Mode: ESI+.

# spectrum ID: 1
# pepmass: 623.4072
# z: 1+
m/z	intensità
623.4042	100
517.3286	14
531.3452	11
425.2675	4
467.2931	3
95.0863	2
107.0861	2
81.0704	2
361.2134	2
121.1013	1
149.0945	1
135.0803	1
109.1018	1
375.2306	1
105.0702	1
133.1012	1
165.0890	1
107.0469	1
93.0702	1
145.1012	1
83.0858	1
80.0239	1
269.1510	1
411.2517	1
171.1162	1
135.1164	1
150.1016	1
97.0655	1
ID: Fragments with one fitting formula: 145.1012 C11H13+, 135.0803 C9H11O+, 133.1012 C10H13+, 121.1013 C9H13+, 109.1018 C8H13+, 107.0861 C8H11+, 105.0702 C8H9+, 93.0702 C7H9+, 83.0858 C6H11+, 81.0704 C6H9+. Retention time: 846 s.

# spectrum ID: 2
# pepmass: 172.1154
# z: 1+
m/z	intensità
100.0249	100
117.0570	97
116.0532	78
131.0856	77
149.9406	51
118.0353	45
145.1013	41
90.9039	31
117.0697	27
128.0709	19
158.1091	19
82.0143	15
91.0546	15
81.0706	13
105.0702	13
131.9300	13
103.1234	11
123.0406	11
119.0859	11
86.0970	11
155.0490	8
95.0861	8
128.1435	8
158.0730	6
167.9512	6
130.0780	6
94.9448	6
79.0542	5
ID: Tentative composition C9H18NS+. The call may need more than this one scan. Some main peaks are unassigned, so the spectrum may be mixed. Retention time: 848 s.

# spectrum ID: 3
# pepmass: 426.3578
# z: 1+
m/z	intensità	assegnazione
227.1279	100	C12H19O4+
121.0651	58	C8H9O+
165.0911	31	C10H13O2+
89.0603	19
71.0862	16	C5H11+
85.1018	12	C6H13+
93.0704	11	C7H9+
133.0860	10
139.0755	5	C8H11O2+
ID: Ion C25H48NO4+, likely [M+NH4]+ of C25H44O4; structure open. Confidence 0.84. Retention time: 856 s.

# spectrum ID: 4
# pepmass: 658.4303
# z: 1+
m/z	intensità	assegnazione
81.0705	100	C6H9+
89.0604	76
624.3981	69
95.0861	56	C7H11+
109.1015	49	C8H13+
151.1119	44	C10H15O+
93.0705	42	C7H9+
123.1169	40	C9H15+
133.0859	30
105.0705	29	C8H9+
169.0860	28	C9H13O3+
107.0859	27	C8H11+
642.4063	25
121.1014	25	C9H13+
133.1015	23	C10H13+
71.0863	20	C5H11+
119.0859	18	C9H11+
97.0653	17	C6H9O+
87.0446	17	C4H7O2+
82.0739	15
177.1130	14
79.0549	11	C6H7+
131.0856	11	C10H11+
155.1067	11	C9H15O2+
145.1016	10	C11H13+
147.1168	10	C11H15+
95.0495	10	C6H7O+
109.0651	10	C7H9O+
ID: Tentative composition C38H60NO8+. Confidence 0.63. Retention time: 857 s.

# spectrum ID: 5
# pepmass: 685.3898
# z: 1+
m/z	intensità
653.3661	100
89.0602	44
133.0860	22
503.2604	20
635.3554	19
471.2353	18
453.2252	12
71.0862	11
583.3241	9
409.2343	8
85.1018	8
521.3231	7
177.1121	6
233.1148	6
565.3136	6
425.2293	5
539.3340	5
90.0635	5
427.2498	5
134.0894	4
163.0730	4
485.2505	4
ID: Precursor loses CH4O to 653.3661. Fragments with one fitting formula: 133.0860 C6H13O3+, 89.0602 C4H9O2+, 85.1018 C6H13+, 71.0862 C5H11+. Commonly read as 133.0860 (polyethylene glycol unit), 89.0602 (polyethylene glycol unit), though other structures fit. Formula candidates: C34H57N2O12+ (score 0.28, explains 88%). Retention time: 833 s.

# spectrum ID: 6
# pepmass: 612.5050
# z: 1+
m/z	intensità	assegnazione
89.0603	100
133.0861	60
612.5021	45	C32H70NO9+ (precursor)
177.1122	24
71.0863	22	C5H11+
567.4484	19	C30H63O9+ loss of C2H7N
85.1017	18	C6H13+
371.2285	14	C16H35O9+
109.1014	12	C8H13+
285.2798	12	C18H37O2+
81.0706	11	C6H9+
95.0859	11	C7H11+
97.1020	10	C7H13+
83.0861	9	C6H11+
107.0860	9	C8H11+
87.0446	7	C4H7O2+
121.1014	7	C9H13+
123.1168	7	C9H15+
117.0914	7	C6H13O2+
568.5819	6
135.1172	6	C10H15+
113.0965	5	C7H13O+
73.0655	5	C4H9O+
221.1385	5
119.0858	5	C9H11+
93.0705	5	C7H9+
97.0652	5	C6H9O+
111.1170	4	C8H15+
ID: [M+NH4]+ of C32H66O9; a weak lead is CCCCCCCCCCCCCCCCOCCOCCOCCOCCOCCOCCOCCOCCO or something close to it. Confidence 0.52. Retention time: 856 s.
Ranked candidates for C32H66O9 [M+NH4]+: 0.38 CCCCCCCCCCCCCCCCOCCOCCOCCOCCOCCOCCOCCOCCO; 0.62 not listed

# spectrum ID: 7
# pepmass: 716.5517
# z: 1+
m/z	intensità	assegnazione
89.0603	100	C4H9O2+
133.0861	54	C6H13O3+
71.0862	22	C5H11+
177.1123	19	C8H17O4+
85.1017	17	C6H13+
87.0447	10	C4H7O2+
117.0914	10	C6H13O2+
73.0655	9	C4H9O+
97.1017	7	C7H13+
285.2791	6	C18H37O2+
83.0861	5	C6H11+
329.3051	4	C20H41O3+
ID: [M+NH4]+ of C36H74O12; a weak lead is CCCCCCCCCCCCCCOCCOCCOCCOCCOCCOCCOCCOCCOCCOCCOCCO or something close to it. Confidence 0.54. Retention time: 854 s.
Ranked candidates for C36H74O12 [M+NH4]+: 0.54 CCCCCCCCCCCCCCOCCOCCOCCOCCOCCOCCOCCOCCOCCOCCOCCO; 0.46 not listed

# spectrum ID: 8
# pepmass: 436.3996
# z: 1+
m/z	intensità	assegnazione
195.1228	100	C8H19O5+
89.0603	62
133.0860	32
177.1122	7
107.0706	6	C4H11O3+
151.0963	4	C6H15O4+
ID: [M+NH4]+ of C24H50O5; a weak lead is 2-[2-[2-(2-hexadecoxyethoxy)ethoxy]ethoxy]ethanol, CCCCCCCCCCCCCCCCOCCOCCOCCOCCO or something close to it. Confidence 0.51. Retention time: 848 s.
Ranked candidates for C24H50O5 [M+NH4]+: 0.51 2-[2-[2-(2-hexadecoxyethoxy)ethoxy]ethoxy]ethanol, CCCCCCCCCCCCCCCCOCCOCCOCCOCCO; 0.49 not listed

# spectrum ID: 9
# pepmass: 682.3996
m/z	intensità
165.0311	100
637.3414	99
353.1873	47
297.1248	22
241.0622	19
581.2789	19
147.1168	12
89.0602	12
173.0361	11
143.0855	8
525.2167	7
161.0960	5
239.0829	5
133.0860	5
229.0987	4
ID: Formula candidates: C36H62NO7P2+ (score 0.50, explains 100%). If right, neutral C36H61NO7P2, [M+H]+. Under C36H62NO7P2+: main product ions: 637.3414 C34H55O7P2+, 581.2789 C30H47O7P2+, 525.2167 C26H39O7P2+, 353.1873 C19H30O4P+, 297.1248 C15H22O4P+, 241.0622 C11H14O4P+, 239.0829 C12H16O3P+, 229.0987 C11H18O3P+, 173.0361 C7H10O3P+, 165.0311 C5H10O4P+, 161.0960 C11H13O+, 147.1168 C11H15+, 143.0855 C11H11+. Retention time: 845 s.

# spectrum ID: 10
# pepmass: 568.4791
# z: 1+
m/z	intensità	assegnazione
89.0603	100
133.0861	75
568.4757	49	C30H66NO8+ (precursor)
523.4207	29	C28H59O8+ loss of C2H7N
177.1123	28
71.0862	22	C5H11+
85.1018	19	C6H13+
327.2013	18	C14H31O8+
285.2790	13	C18H37O2+
329.3047	10
311.2950	9	C20H39O2+
97.1017	9	C7H13+
284.2948	8	C18H38NO+
117.0912	8	C6H13O2+
83.0862	8	C6H11+
109.1014	8	C8H13+
95.0862	7	C7H11+
111.1175	6	C8H15+
81.0703	6	C6H9+
107.0707	5	C4H11O3+
221.1384	5
87.0447	5	C4H7O2+
73.0654	5	C4H9O+
123.1170	4	C9H15+
121.1015	4	C9H13+
ID: [M+NH4]+ of C30H62O8; a weak lead is CCCCCCCCCCCCCCCCOCCOCCOCCOCCOCCOCCOCCO or something close to it. This scan alone may not settle the call. Confidence 0.61. Retention time: 857 s.
Ranked candidates for C30H62O8 [M+NH4]+: 0.61 CCCCCCCCCCCCCCCCOCCOCCOCCOCCOCCOCCOCCO; 0.39 not listed

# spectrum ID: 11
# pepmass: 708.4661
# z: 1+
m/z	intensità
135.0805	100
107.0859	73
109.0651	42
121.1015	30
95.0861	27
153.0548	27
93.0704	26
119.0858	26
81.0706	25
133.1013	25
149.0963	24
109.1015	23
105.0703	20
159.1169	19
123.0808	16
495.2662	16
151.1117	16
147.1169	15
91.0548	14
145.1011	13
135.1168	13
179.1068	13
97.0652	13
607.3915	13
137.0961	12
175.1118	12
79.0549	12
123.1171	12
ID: Fragments with one fitting formula: 159.1169 C12H15+, 153.0548 C8H9O3+, 151.1117 C10H15O+, 149.0963 C10H13O+, 147.1169 C11H15+, 145.1011 C11H13+, 137.0961 C9H13O+, 135.1168 C10H15+, 135.0805 C9H11O+, 133.1013 C10H13+, 123.1171 C9H15+, 123.0808 C8H11O+, 121.1015 C9H13+, 119.0858 C9H11+, 109.1015 C8H13+, 109.0651 C7H9O+, 107.0859 C8H11+, 105.0703 C8H9+, 97.0652 C6H9O+, 95.0861 C7H11+, 93.0704 C7H9+, 91.0548 C7H7+, 81.0706 C6H9+, 79.0549 C6H7+. Formula candidates: C39H66NO10+ (score 0.24, explains 96%); C37H67NNaO10+ (score 0.11, explains 96%). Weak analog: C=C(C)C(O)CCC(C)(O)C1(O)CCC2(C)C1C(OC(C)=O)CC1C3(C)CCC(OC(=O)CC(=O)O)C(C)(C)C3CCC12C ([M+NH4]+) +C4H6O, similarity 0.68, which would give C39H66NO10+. Retention time: 855 s.

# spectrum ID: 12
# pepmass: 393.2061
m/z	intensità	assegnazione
172.1155	100	C9H18NS+
116.0532	68	C5H10NS+
204.0875	20	C9H18NS2+
109.1015	20	C8H13+
95.0860	14	C7H11+
151.0966	10
123.1171	10	C9H15+
81.0705	9	C6H9+
83.0862	8	C6H11+
89.0603	7
89.0425	5	C4H9S+
151.1481	5	C11H19+
97.1016	5	C7H13+
137.1322	4	C10H17+
ID: Ion C18H37N2OS3+, likely [M+H]+ of C18H36N2OS3; structure open. Confidence 0.71. Retention time: 854 s.
Ranked candidates for C18H36N2OS3 [M+H]+: 0.10 CCCCN(CCCC)C(=O)SSC(=S)N(CCCC)CCCC (in silico); 0.05 CCCCN(CCCC)C(=S)S(=O)C(=S)N(CCCC)CCCC (in silico); 0.85 not listed

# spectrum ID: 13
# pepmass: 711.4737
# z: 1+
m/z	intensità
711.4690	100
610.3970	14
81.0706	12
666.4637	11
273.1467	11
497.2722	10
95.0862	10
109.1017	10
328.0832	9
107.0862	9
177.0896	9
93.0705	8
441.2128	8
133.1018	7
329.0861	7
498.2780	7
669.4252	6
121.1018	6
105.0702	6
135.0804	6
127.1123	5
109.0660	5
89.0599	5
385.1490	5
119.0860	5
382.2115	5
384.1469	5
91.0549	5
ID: Fragments with one fitting formula: 135.0804 C9H11O+, 133.1018 C10H13+, 127.1123 C8H15O+, 121.1018 C9H13+, 119.0860 C9H11+, 109.1017 C8H13+, 107.0862 C8H11+, 105.0702 C8H9+, 95.0862 C7H11+, 93.0705 C7H9+, 91.0549 C7H7+, 89.0599 C4H9O2+. Commonly read as 91.0549 (benzyl or tropylium), 89.0599 (polyethylene glycol unit), though other structures fit. Retention time: 835 s.

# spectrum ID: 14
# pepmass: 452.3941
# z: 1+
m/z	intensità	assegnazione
89.0602	100
239.1489	83	C10H23O6+
133.0860	64
177.1122	10
151.0965	6	C6H15O4+
195.1226	4	C8H19O5+
ID: Likely CCCCCCCCCCCCCCOCCOCCOCCOCCOCCO or a close isomer (C24H50O6, [M+NH4]+). Confidence 0.75. Retention time: 841 s.
Ranked candidates for C24H50O6 [M+NH4]+: 0.75 CCCCCCCCCCCCCCOCCOCCOCCOCCOCCO; 0.25 not listed

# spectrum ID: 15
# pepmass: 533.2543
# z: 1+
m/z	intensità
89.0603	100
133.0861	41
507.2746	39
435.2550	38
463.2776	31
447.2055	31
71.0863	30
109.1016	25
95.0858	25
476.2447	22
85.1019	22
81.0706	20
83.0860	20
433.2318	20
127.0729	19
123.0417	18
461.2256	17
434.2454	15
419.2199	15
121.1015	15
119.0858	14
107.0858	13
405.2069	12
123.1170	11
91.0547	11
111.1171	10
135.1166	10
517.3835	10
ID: Fragments with one fitting formula: 135.1166 C10H15+, 133.0861 C6H13O3+, 123.1170 C9H15+, 121.1015 C9H13+, 119.0858 C9H11+, 111.1171 C8H15+, 109.1016 C8H13+, 107.0858 C8H11+, 95.0858 C7H11+, 91.0547 C7H7+, 89.0603 C4H9O2+, 83.0860 C6H11+, 81.0706 C6H9+. Commonly read as 133.0861 (polyethylene glycol unit), 89.0603 (polyethylene glycol unit), though other structures fit. Retention time: 835 s.

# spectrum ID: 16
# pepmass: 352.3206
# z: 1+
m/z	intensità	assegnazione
95.0860	100	C7H11+
81.0705	95	C6H9+
335.2941	92	C22H39O2+ loss of NH3
109.1015	53	C8H13+
123.1170	28	C9H15+
83.0861	23	C6H11+
352.3211	22	C22H42NO2+ (precursor)
97.1016	15	C7H13+
93.0703	15	C7H9+
121.1013	14	C9H13+
137.1325	14	C10H17+
317.2834	13
107.0858	13	C8H11+
71.0862	11	C5H11+
79.0548	11	C6H7+
135.1169	10	C10H15+
141.1273	7	C9H17O+
133.1012	7	C10H13+
161.1324	7	C12H17+
149.1324	6	C11H17+
119.0857	6	C9H11+
97.0651	5	C6H9O+
173.1324	5	C13H17+
299.2727	5
151.1480	5	C11H19+
111.1171	5	C8H15+
105.0702	4	C8H9+
83.0496	4	C5H7O+
ID: A weak lead: FA 22:3, C22H38O2, [M+NH4]+. Confidence 0.55. Retention time: 836 s.

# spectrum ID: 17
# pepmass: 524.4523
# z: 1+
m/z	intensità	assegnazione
89.0603	100
133.0861	60
479.3944	59	C26H55O7+ loss of C2H7N
524.4532	48	C28H62NO7+ (precursor)
283.1752	28	C12H27O7+
177.1123	27
71.0863	20	C5H11+
285.2789	16	C18H37O2+
85.1018	16	C6H13+
329.3060	7
97.1017	7	C7H13+
83.0862	5	C6H11+
111.1175	5	C8H15+
107.0706	5	C4H11O3+
95.0858	5	C7H11+
109.1017	5	C8H13+
239.1488	4	C10H23O6+
ID: Ion C28H62NO7+, likely [M+NH4]+ of C28H58O7; structure open. Confidence 0.85. Retention time: 858 s.
Ranked candidates for C28H58O7 [M+NH4]+: 0.50 CCCCCCCCCCCCCCCCOCCOCCOCCOCCOCCOCCO; 0.50 not listed

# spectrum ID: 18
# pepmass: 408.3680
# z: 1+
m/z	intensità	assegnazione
195.1228	100	C8H19O5+
89.0602	96
133.0860	42
107.0706	9	C4H11O3+
177.1122	8
151.0965	8	C6H15O4+
ID: [M+NH4]+ of C22H46O5; a weak lead is 2-[2-[2-(2-tetradecoxyethoxy)ethoxy]ethoxy]ethanol, CCCCCCCCCCCCCCOCCOCCOCCOCCO or something close to it. Likely class: Organooxygen compounds. Confidence 0.65. Retention time: 842 s.
Ranked candidates for C22H46O5 [M+NH4]+: 0.65 2-[2-[2-(2-tetradecoxyethoxy)ethoxy]ethoxy]ethanol, CCCCCCCCCCCCCCOCCOCCOCCOCCO; 0.35 not listed

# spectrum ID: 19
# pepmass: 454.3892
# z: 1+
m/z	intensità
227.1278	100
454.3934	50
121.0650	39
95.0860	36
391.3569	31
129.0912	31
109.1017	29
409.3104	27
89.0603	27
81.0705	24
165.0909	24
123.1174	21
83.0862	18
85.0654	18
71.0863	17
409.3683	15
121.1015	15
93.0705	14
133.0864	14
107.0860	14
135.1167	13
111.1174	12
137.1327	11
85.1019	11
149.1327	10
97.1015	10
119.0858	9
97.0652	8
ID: Precursor loses CH3NO to 409.3683. Fragments with one fitting formula: 149.1327 C11H17+, 137.1327 C10H17+, 135.1167 C10H15+, 133.0864 C6H13O3+, 129.0912 C7H13O2+, 123.1174 C9H15+, 121.1015 C9H13+, 121.0650 C8H9O+, 119.0858 C9H11+, 111.1174 C8H15+, 109.1017 C8H13+, 107.0860 C8H11+, 97.1015 C7H13+, 97.0652 C6H9O+, 95.0860 C7H11+, 93.0705 C7H9+, 89.0603 C4H9O2+, 85.0654 C5H9O+, 83.0862 C6H11+, 81.0705 C6H9+. Commonly read as 89.0603 (polyethylene glycol unit), though other structures fit. Retention time: 856 s.

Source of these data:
Source given for the study: Streptomyces
Instrument: Q Exactive
This injection: extract: methanol
Title: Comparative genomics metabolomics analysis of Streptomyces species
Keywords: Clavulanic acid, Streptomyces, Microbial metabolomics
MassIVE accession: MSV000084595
